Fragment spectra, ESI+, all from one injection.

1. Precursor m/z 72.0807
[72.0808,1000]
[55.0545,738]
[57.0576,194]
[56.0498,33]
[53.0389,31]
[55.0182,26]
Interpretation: Losses from the precursor: NH3 to 55.0545. Fragments: 56.0498 C3H6N+, 55.0545 C4H7+. The ion is C4H10N+. Retention time: 173 s.

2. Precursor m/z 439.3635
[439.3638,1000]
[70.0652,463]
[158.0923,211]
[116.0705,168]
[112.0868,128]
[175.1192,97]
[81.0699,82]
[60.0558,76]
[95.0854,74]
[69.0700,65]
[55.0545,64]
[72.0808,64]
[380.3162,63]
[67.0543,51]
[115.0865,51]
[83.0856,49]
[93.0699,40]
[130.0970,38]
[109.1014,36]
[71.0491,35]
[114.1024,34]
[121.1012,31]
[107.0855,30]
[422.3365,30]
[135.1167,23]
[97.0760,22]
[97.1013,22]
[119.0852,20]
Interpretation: Peaks explained: 158.0923 C6H12N3O2+, 116.0705 C5H10NO2+, 112.0868 C5H10N3+, 70.0652 C4H8N+. A weak lead: FA 18:1 amide of arginine, C24H46N4O3, [M+H]+. Retention time: 174 s.

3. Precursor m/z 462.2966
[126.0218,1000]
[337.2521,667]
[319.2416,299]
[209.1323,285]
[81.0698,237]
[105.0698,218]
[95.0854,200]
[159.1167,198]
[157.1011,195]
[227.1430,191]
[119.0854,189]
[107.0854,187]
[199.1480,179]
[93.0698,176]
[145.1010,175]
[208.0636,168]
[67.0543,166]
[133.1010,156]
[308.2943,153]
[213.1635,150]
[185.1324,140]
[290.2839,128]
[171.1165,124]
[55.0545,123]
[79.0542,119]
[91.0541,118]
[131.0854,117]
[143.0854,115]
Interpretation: The ion is C23H45NO6P+. This ion alone may not settle the call. Retention time: 176 s.

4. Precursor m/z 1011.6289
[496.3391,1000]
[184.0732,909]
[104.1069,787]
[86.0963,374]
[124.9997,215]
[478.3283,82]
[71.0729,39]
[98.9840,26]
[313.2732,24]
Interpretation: Low-mass fragments fit 104.1069 C5H14NO+, 86.0963 C5H12N+. Often a marker: 104.1069 (choline); isomers are possible. No confident formula. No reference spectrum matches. Retention time: 176 s.

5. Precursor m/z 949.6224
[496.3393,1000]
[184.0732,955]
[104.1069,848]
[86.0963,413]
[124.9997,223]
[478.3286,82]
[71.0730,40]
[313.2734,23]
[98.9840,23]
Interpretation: Low-mass fragments fit 104.1069 C5H14NO+, 86.0963 C5H12N+. Often a marker: 104.1069 (choline); isomers are possible. No confident formula. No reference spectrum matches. Retention time: 176 s.

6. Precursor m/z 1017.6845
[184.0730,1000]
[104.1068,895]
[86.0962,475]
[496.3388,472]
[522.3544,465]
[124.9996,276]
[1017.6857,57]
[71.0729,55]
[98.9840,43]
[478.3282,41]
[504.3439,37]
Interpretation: Low-mass fragments fit 104.1068 C5H14NO+, 86.0962 C5H12N+. Often a marker: 104.1068 (choline); isomers are possible. No confident formula. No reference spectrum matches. Retention time: 178 s.

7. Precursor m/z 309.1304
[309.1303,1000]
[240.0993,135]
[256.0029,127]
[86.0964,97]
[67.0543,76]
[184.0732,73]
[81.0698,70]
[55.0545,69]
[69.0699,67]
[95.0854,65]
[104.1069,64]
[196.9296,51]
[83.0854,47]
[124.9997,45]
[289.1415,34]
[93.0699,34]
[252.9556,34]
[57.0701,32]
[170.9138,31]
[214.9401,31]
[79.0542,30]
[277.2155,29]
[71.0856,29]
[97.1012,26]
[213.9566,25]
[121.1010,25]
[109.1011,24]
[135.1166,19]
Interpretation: Low-mass fragments fit 86.0964 C5H12N+, 81.0698 C6H9+, 69.0699 C5H9+, 67.0543 C5H7+, 55.0545 C4H7+. No confident formula. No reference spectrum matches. Retention time: 178 s.

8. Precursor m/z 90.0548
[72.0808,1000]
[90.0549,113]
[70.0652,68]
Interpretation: The ion is C3H8NO2+. Some main peaks are unassigned, so the spectrum may be mixed. Retention time: 178 s.

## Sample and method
Acquired on: Q Exactive
Study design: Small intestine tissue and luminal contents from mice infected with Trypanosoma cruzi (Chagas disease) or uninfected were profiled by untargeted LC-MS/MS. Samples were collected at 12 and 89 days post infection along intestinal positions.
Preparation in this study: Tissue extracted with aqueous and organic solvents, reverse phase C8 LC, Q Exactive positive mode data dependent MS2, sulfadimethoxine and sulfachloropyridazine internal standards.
Run type: pooled QC
Method: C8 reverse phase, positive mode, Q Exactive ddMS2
Title: Mice GIMap Small-Intestine Positive
Repository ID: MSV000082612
